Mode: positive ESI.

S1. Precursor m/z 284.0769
(95.0493, 0.098) <C6H7O+> / (98.9839, 0.165) / (107.0490, 0.064) <C7H7O+> / (139.0386, 1.000) <C7H7O3+> / (160.9771, 0.063) / (161.0956, 0.170) / (181.0492, 0.172) <C9H9O4+> / (208.0601, 0.371) <C10H10NO4+ (C2H4O3 lost)> / (238.0704, 0.152) <C11H12NO5+ (CH2O2 lost)> / (266.0803, 0.183)
Annotation?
Ion formula probably C12H14NO7+. Confidence 0.64. It comes off at 2.3 min.

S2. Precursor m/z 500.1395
(71.0491, 0.060) <C4H7O+> / (85.0284, 0.145) <C4H5O2+> / (206.0448, 0.086) <C10H8NO4+> / (208.0608, 0.079) <C10H10NO4+> / (216.9796, 0.195) / (290.0665, 0.138) <C14H12NO6+> / (290.9796, 0.141) / (318.0611, 0.224) <C15H12NO7+> / (336.0705, 0.508) <C15H14NO8+> / (354.0811, 1.000) <C15H16NO9+>
Which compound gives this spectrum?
Ion formula probably C21H26NO13+. Confidence 0.81. It comes off at 2.1 min.

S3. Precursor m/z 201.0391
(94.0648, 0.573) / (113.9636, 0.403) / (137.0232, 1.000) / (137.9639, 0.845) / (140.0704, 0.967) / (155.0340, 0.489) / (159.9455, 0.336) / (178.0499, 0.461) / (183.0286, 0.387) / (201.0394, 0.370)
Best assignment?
Likely formula C8H8O6 ([M+H]+, ion C8H9O6+). It comes off at 2.2 min.

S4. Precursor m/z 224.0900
(83.0126, 0.252) <C4H3O2+> / (85.0282, 0.201) <C4H5O2+> / (99.0439, 0.131) <C5H7O2+> / (115.0388, 0.290) <C5H7O3+> / (149.0231, 1.000) <C8H5O3+ (C3H9NO lost)> / (150.0265, 0.174) / (177.0544, 0.166) <C10H9O3+ (CH5NO lost)> / (178.0859, 0.784) <C10H12NO2+ (CH2O2 lost)> / (180.1015, 0.173) <C10H14NO2+ (CO2 lost)> / (224.0915, 0.920) <C11H14NO4+ precursor>
Annotation?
Likely formula C11H13NO4 ([M+H]+, ion C11H14NO4+). Confidence 0.78. It comes off at 2.3 min.

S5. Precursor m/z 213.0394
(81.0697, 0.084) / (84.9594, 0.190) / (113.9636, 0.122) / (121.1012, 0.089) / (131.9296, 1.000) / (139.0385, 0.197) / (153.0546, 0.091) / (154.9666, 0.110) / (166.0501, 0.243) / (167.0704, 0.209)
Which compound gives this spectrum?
Composition C9H9O6+; not identified further. This ion alone may not settle the call. Some main peaks are unassigned, so the spectrum may be mixed. It comes off at 2.2 min.

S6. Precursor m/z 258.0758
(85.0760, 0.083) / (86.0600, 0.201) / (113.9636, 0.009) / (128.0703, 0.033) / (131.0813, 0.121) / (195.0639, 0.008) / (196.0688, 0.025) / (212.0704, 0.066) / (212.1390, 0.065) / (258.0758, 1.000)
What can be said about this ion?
Mass differences fit CH2O2 to 212.0704. Small ions: 131.0813 C5H11N2O2+, 86.0600 C4H8NO+, 85.0760 C4H9N2+. No confident formula. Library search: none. It comes off at 2.3 min.

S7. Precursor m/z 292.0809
(112.0392, 0.140) <C5H6NO2+> / (123.0436, 0.045) <C7H7O2+> / (135.0437, 0.048) <C8H7O2+> / (139.0384, 0.086) <C7H7O3+> / (157.0834, 0.117) / (176.0702, 0.053) <C10H10NO2+> / (222.0765, 0.020) <C11H12NO4+ (C3H2O2 lost)> / (246.0757, 0.068) <C13H12NO4+ (CH2O2 lost)> / (274.0700, 0.043) <C14H12NO5+ (H2O lost)> / (292.0809, 1.000) <C14H14NO6+ precursor>
What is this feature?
Likely formula C14H13NO6 ([M+H]+, ion C14H14NO6+). Confidence 0.75. It comes off at 2.3 min.

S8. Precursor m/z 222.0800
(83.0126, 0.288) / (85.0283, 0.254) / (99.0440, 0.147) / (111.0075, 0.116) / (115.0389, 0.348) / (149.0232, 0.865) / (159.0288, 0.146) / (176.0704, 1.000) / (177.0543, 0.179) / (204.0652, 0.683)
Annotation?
Small ions: 115.0389 C5H7O3+, 85.0283 C4H5O2+. No confident formula. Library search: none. It comes off at 2.2 min.

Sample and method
Organisms in the study include: Bacteria, Fungi
Mass spectrometer: Q Exactive Plus
Sample: material: wood shavings extract; extract: 50% methanol soak; method: reverse phase LC-MS/MS, Q Exactive Plus
Study: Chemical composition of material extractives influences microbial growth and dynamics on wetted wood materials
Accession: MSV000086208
